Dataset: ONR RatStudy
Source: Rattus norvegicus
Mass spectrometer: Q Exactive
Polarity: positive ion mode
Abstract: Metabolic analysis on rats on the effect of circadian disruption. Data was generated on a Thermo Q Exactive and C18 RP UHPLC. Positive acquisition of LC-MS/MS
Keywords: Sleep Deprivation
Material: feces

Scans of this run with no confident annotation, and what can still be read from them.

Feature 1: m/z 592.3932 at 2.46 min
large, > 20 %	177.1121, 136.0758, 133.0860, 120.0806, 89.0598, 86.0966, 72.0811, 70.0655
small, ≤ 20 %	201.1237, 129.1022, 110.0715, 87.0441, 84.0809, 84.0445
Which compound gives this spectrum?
Tentative composition C26H58NO13+. Class: Organooxygen compounds. This scan alone may not settle the call. Confidence 0.72.
Assigned peaks: 177.1121 C8H17O4+ | 133.0860 C6H13O3+ | 89.0598 C4H9O2+ | 87.0441 C4H7O2+

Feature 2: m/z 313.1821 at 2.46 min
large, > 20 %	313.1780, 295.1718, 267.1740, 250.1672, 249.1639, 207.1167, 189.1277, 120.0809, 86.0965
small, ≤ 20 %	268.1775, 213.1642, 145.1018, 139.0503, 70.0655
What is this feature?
Mass differences fit H2O to 295.1718. Low-mass fragments fit 145.1018 C11H13+, 86.0965 C5H12N+, 70.0655 C4H8N+. Often a marker: 86.0965 (leucine or isoleucine immonium), 70.0655 (proline immonium); isomers are possible.

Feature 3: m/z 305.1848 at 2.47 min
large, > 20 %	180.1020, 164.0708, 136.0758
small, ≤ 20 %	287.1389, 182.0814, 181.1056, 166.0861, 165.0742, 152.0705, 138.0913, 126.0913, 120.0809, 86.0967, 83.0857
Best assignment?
Tentative composition C17H25N2O3+. This scan alone may not settle the call. Confidence 0.54.
Assigned peaks: 182.0814 C9H12NO3+ | 180.1020 C10H14NO2+ | 164.0708 C9H10NO2+ | 152.0705 C8H10NO2+ | 138.0913 C8H12NO+ | 136.0758 C8H10NO+ | 126.0913 C7H12NO+ | 120.0809 C8H10N+ | 86.0967 C5H12N+ | 83.0857 C6H11+

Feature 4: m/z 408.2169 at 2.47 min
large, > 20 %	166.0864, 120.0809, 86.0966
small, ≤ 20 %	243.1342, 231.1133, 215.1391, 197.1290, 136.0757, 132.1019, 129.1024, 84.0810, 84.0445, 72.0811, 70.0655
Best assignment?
Low-mass fragments fit 120.0809 C8H10N+, 86.0966 C5H12N+, 84.0810 C5H10N+, 84.0445 C4H6NO+, 72.0811 C4H10N+, 70.0655 C4H8N+. Often a marker: 120.0809 (phenylalanine immonium), 86.0966 (leucine or isoleucine immonium), 70.0655 (proline immonium); isomers are possible.

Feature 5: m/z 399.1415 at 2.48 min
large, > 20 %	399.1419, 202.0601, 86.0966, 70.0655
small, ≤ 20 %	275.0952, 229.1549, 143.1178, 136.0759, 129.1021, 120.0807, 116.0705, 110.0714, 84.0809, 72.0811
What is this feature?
Low-mass fragments fit 120.0807 C8H10N+, 116.0705 C5H10NO2+, 86.0966 C5H12N+, 84.0809 C5H10N+, 72.0811 C4H10N+, 70.0655 C4H8N+. Often a marker: 120.0807 (phenylalanine immonium), 86.0966 (leucine or isoleucine immonium), 84.0809 (lysine or pipecolate immonium); isomers are possible.

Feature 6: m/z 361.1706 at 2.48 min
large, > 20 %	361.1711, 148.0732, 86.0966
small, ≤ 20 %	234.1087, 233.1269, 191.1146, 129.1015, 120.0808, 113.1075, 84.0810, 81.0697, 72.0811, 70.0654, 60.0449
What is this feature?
Tentative composition C14H25N4O7+. The call may need more than this one scan. Confidence 0.54.
Assigned peaks: 361.1711 precursor | 234.1087 C8H16N3O5+ | 191.1146 C6H15N4O3+ | 129.1015 C6H13N2O+ | 120.0808 C8H10N+ | 113.1075 C6H13N2+ | 86.0966 C5H12N+ | 84.0810 C5H10N+ | 81.0697 C6H9+ | 72.0811 C4H10N+ | 70.0654 C4H8N+ | 60.0449 C2H6NO+

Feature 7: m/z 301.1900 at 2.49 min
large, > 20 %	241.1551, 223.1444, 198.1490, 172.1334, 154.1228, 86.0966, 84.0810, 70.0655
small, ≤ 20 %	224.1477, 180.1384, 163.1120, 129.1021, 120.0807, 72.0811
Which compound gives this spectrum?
Mass differences fit C6H6 to 223.1444. Low-mass fragments fit 120.0807 C8H10N+, 86.0966 C5H12N+, 84.0810 C5H10N+, 72.0811 C4H10N+, 70.0655 C4H8N+. Often a marker: 86.0966 (leucine or isoleucine immonium), 84.0810 (lysine or pipecolate immonium), 70.0655 (proline immonium); isomers are possible.

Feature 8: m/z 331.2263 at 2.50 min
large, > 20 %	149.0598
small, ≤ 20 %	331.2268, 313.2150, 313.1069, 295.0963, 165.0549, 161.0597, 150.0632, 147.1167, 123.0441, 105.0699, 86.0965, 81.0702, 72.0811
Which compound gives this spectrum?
Low-mass fragments fit 147.1167 C11H15+, 105.0699 C8H9+, 86.0965 C5H12N+, 81.0702 C6H9+, 72.0811 C4H10N+.

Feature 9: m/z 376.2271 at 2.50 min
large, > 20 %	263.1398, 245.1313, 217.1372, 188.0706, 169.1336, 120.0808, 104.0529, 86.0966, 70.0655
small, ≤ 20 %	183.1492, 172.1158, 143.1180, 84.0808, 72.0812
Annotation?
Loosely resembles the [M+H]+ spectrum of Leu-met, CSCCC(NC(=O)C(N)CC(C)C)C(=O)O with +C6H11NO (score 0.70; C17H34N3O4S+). Ranked ion formulas (unconfirmed): C17H34N3O4S+ 0.08. Low-mass fragments fit 120.0808 C8H10N+, 86.0966 C5H12N+, 84.0808 C5H10N+, 72.0812 C4H10N+, 70.0655 C4H8N+. Often a marker: 120.0808 (phenylalanine immonium), 86.0966 (leucine or isoleucine immonium), 70.0655 (proline immonium); isomers are possible.

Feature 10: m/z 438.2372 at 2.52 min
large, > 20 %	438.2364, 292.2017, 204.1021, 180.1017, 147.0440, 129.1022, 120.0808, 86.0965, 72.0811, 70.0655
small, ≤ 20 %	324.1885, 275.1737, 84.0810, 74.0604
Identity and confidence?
Tentatively Dicoumaroyl Spermidine, O=C(C=Cc1ccc(O)cc1)NCCCCNCCCNC(=O)C=Cc1ccc(O)cc1 (C25H31N3O4, [M+H]+). Confidence 0.65.
Possible structures for C25H31N3O4 [M+H]+ (probability): Dicoumaroyl Spermidine, O=C(C=Cc1ccc(O)cc1)NCCCCNCCCNC(=O)C=Cc1ccc(O)cc1: 0.65 | O=C1CC(c2ccc(O)cc2)NCCCN(C(=O)C=Cc2ccc(O)cc2)CCCCN1: 0.05 | NCCCNCCCCN(C(=O)C=Cc1ccc(O)cc1)C(=O)C=Cc1ccc(O)cc1: 0.03 | something else: 0.27
Assigned peaks: 438.2364 precursor | 292.2017 C16H26N3O2+ | 204.1021 C12H14NO2+ | 180.1017 C10H14NO2+ | 147.0440 C9H7O2+ | 129.1022 C6H13N2O+ | 120.0808 C8H10N+ | 86.0965 C5H12N+ | 84.0810 C5H10N+ | 74.0604 C3H8NO+ | 72.0811 C4H10N+ | 70.0655 C4H8N+

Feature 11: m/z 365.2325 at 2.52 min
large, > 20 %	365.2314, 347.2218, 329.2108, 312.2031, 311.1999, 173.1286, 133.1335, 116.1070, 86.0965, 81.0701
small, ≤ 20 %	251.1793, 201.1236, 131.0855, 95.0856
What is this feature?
Mass differences fit H2O to 347.2218, 2 H2O to 329.2108, 3 H2O to 311.1999. Low-mass fragments fit 133.1335 C6H17N2O+, 131.0855 C10H11+, 95.0856 C7H11+, 86.0965 C5H12N+, 81.0701 C6H9+. Often a marker: 86.0965 (leucine or isoleucine immonium); isomers are possible.

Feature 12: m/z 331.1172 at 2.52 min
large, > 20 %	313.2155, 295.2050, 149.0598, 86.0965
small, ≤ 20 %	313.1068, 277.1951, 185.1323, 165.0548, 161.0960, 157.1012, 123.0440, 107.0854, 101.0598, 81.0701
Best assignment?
Mass differences fit H2O to 313.1068. Low-mass fragments fit 157.1012 C12H13+, 107.0854 C8H11+, 86.0965 C5H12N+, 81.0701 C6H9+. Often a marker: 86.0965 (leucine or isoleucine immonium); isomers are possible.

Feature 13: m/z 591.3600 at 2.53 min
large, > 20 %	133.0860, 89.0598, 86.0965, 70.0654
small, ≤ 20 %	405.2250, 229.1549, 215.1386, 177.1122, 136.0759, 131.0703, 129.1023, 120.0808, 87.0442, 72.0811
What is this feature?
Low-mass fragments fit 120.0808 C8H10N+, 89.0598 C4H9O2+, 87.0442 C4H7O2+, 86.0965 C5H12N+, 72.0811 C4H10N+, 70.0654 C4H8N+. Often a marker: 89.0598 (polyethylene glycol unit), 86.0965 (leucine or isoleucine immonium), 70.0654 (proline immonium); isomers are possible.

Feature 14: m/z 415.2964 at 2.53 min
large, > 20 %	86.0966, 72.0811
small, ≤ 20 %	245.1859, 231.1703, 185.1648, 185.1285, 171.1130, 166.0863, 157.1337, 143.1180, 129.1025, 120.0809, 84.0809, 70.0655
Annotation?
Ranked ion formulas (unconfirmed): C25H39N2O3+ 0.56. If right, neutral C25H38N2O3, [M+H]+. Under C25H39N2O3+: main product ions: 245.1859 C12H25N2O3+, 231.1703 C11H23N2O3+, 185.1648 C10H21N2O+, 185.1285 C9H17N2O2+, 171.1130 C8H15N2O2+, 166.0863 C9H12NO2+, 157.1337 C8H17N2O+, 143.1180 C7H15N2O+, 129.1025 C6H13N2O+, 120.0809 C8H10N+, 86.0966 C5H12N+, 84.0809 C5H10N+, 72.0811 C4H10N+, 70.0655 C4H8N+.

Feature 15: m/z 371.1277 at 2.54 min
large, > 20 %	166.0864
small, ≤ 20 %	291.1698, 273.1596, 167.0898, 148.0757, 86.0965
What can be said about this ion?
Ranked ion formulas (unconfirmed): C16H23N2O6S+ 0.35. Mass differences fit SO3 to 291.1698.

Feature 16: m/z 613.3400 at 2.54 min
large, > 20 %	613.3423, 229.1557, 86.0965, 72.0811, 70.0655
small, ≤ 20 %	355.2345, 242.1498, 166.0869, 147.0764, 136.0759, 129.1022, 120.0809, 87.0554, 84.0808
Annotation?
Low-mass fragments fit 147.0764 C5H11N2O3+, 120.0809 C8H10N+, 87.0554 C3H7N2O+, 86.0965 C5H12N+, 84.0808 C5H10N+, 72.0811 C4H10N+, 70.0655 C4H8N+. Often a marker: 120.0809 (phenylalanine immonium), 86.0965 (leucine or isoleucine immonium), 70.0655 (proline immonium); isomers are possible.

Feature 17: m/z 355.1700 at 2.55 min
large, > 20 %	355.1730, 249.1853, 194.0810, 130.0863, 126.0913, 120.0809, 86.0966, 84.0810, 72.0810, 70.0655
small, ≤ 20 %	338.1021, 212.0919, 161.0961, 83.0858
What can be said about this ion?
Ranked ion formulas (unconfirmed): C13H27N2O9+ 0.47. Low-mass fragments fit 120.0809 C8H10N+, 86.0966 C5H12N+, 84.0810 C5H10N+, 83.0858 C6H11+, 72.0810 C4H10N+, 70.0655 C4H8N+. Often a marker: 120.0809 (phenylalanine immonium), 86.0966 (leucine or isoleucine immonium), 84.0810 (lysine or pipecolate immonium); isomers are possible.

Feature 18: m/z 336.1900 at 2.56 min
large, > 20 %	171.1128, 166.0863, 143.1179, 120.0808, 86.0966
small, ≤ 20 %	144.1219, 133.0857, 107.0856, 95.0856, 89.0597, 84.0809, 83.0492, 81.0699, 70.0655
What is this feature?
[M+H]+ of C17H25N3O4; a weak lead is Gly-Leu-Phe, CC(C)CC(NC(=O)CN)C(=O)NC(Cc1ccccc1)C(=O)O or something close to it. Confidence 0.51.
Possible structures for C17H25N3O4 [M+H]+ (probability): Gly-Leu-Phe, CC(C)CC(NC(=O)CN)C(=O)NC(Cc1ccccc1)C(=O)O: 0.12 | Gly-Ile-Phe, CCC(C)C(NC(=O)CN)C(=O)NC(Cc1ccccc1)C(=O)O: 0.04 | something else: 0.84
Assigned peaks: 171.1128 C8H15N2O2+ | 166.0863 C9H12NO2+ | 143.1179 C7H15N2O+ | 120.0808 C8H10N+ | 107.0856 C8H11+ | 95.0856 C7H11+ | 86.0966 C5H12N+ | 84.0809 C5H10N+ | 83.0492 C5H7O+ | 81.0699 C6H9+ | 70.0655 C4H8N+

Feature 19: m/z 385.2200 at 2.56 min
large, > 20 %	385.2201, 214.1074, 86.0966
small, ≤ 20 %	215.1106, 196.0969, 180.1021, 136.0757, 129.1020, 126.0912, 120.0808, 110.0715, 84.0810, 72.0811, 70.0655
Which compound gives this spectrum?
Low-mass fragments fit 120.0808 C8H10N+, 86.0966 C5H12N+, 84.0810 C5H10N+, 72.0811 C4H10N+, 70.0655 C4H8N+. Often a marker: 120.0808 (phenylalanine immonium), 86.0966 (leucine or isoleucine immonium), 84.0810 (lysine or pipecolate immonium); isomers are possible.

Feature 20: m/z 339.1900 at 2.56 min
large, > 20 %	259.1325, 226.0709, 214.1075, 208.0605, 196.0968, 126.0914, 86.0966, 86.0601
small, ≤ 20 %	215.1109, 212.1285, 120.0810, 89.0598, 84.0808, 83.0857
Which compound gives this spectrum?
Ranked ion formulas (unconfirmed): C17H27N2O5+ 0.61. Under C17H27N2O5+: peaks explained: 259.1325 C16H19O3+, 226.0709 C10H12NO5+, 214.1075 C10H16NO4+, 212.1285 C11H18NO3+, 208.0605 C10H10NO4+, 196.0968 C10H14NO3+, 126.0914 C7H12NO+, 120.0810 C8H10N+, 86.0966 C5H12N+, 86.0601 C4H8NO+, 84.0808 C5H10N+, 83.0857 C6H11+.

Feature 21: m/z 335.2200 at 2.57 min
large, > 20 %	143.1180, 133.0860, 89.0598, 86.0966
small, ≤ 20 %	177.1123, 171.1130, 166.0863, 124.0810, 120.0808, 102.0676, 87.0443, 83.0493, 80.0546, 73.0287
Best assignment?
Low-mass fragments fit 120.0808 C8H10N+, 89.0598 C4H9O2+, 87.0443 C4H7O2+, 86.0966 C5H12N+, 73.0287 C3H5O2+. Often a marker: 120.0808 (phenylalanine immonium), 89.0598 (polyethylene glycol unit), 86.0966 (leucine or isoleucine immonium); isomers are possible.

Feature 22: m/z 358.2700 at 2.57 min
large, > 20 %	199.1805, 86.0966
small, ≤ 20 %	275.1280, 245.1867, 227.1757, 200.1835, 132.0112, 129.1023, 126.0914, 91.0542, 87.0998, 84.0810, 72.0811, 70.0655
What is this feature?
Likely formula C18H35N3O4 ([M+H]+, ion C18H36N3O4+). Confidence 0.97.
Possible structures for C18H35N3O4 [M+H]+ (probability): Leu-leu-leu, CC(C)CC(N)C(=O)NC(CC(C)C)C(=O)NC(CC(C)C)C(=O)O: 0.15 | Ile-Ile-Ile, CCC(C)C(N)C(=O)NC(C(=O)NC(C(=O)O)C(C)CC)C(C)CC: 0.04 | something else: 0.81
Assigned peaks: 245.1867 C12H25N2O3+ | 227.1757 C12H23N2O2+ | 199.1805 C11H23N2O+ | 126.0914 C7H12NO+ | 86.0966 C5H12N+ | 72.0811 C4H10N+ | 70.0655 C4H8N+

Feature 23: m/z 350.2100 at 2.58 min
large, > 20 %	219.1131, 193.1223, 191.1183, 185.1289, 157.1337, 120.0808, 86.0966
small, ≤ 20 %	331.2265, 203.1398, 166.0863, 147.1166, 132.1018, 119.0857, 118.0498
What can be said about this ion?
Likely formula C18H27N3O4 ([M+H]+, ion C18H28N3O4+). Class: Polypeptides. Confidence 0.97.
Possible structures for C18H27N3O4 [M+H]+ (probability): Ala-Ile-Phe, CCC(C)C(NC(=O)C(C)N)C(=O)NC(Cc1ccccc1)C(=O)O: 0.08 | Leu-Ala-Phe, CC(C)CC(N)C(=O)NC(C)C(=O)NC(Cc1ccccc1)C(=O)O: 0.05 | something else: 0.87
Assigned peaks: 219.1131 C12H15N2O2+ | 203.1398 C9H19N2O3+ | 193.1223 C12H17O2+ | 191.1183 C11H15N2O+ | 185.1289 C9H17N2O2+ | 166.0863 C9H12NO2+ | 157.1337 C8H17N2O+ | 147.1166 C11H15+ | 132.1018 C6H14NO2+ | 120.0808 C8H10N+ | 119.0857 C9H11+ | 118.0498 C4H8NO3+ | 86.0966 C5H12N+

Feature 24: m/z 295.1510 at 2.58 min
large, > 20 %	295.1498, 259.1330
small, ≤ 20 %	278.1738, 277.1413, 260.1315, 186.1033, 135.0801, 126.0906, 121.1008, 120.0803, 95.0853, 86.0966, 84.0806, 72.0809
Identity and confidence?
Mass differences fit H2O to 277.1413. Low-mass fragments fit 121.1008 C9H13+, 120.0803 C8H10N+, 95.0853 C7H11+, 86.0966 C5H12N+, 84.0806 C5H10N+, 72.0809 C4H10N+. Often a marker: 120.0803 (phenylalanine immonium), 86.0966 (leucine or isoleucine immonium), 84.0806 (lysine or pipecolate immonium); isomers are possible.

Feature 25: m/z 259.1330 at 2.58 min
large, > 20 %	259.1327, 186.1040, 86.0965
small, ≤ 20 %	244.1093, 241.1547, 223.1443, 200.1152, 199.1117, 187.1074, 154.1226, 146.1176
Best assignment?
Mass differences fit C2H4O2 to 199.1117. Low-mass fragments fit 86.0965 C5H12N+. Often a marker: 86.0965 (leucine or isoleucine immonium); isomers are possible.

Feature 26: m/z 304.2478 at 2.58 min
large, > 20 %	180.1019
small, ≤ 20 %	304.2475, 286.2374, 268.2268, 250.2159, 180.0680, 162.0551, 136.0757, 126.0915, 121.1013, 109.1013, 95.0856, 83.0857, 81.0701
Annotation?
Tentative composition C16H34NO4+. Some main peaks are unassigned, so the spectrum may be mixed.

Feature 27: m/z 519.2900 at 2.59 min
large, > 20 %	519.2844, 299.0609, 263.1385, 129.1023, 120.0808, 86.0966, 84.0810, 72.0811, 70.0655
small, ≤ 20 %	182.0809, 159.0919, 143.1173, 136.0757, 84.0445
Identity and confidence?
Low-mass fragments fit 159.0919 C10H11N2+, 120.0808 C8H10N+, 86.0966 C5H12N+, 84.0810 C5H10N+, 84.0445 C4H6NO+, 72.0811 C4H10N+, 70.0655 C4H8N+. Often a marker: 120.0808 (phenylalanine immonium), 86.0966 (leucine or isoleucine immonium), 84.0810 (lysine or pipecolate immonium); isomers are possible.

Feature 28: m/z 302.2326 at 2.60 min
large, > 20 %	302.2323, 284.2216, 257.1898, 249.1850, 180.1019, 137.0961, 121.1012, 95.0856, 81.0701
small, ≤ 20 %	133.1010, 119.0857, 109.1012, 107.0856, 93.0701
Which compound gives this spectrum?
Tentative composition C16H32NO4+. Confidence 0.78.
Assigned peaks: 302.2323 precursor | 284.2216 C16H30NO3+ loss of H2O | 249.1850 C16H25O2+ loss of 2 H2O + NH3 | 137.0961 C9H13O+ | 133.1010 C10H13+ | 121.1012 C9H13+ | 119.0857 C9H11+ | 109.1012 C8H13+ | 107.0856 C8H11+ | 95.0856 C7H11+ | 93.0701 C7H9+ | 81.0701 C6H9+

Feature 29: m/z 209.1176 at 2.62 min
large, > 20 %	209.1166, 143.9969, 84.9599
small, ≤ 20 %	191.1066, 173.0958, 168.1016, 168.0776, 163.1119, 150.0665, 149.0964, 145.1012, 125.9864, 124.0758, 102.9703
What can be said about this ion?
Tentative composition C12H17O3+. Some main peaks are unassigned, so the spectrum may be mixed.
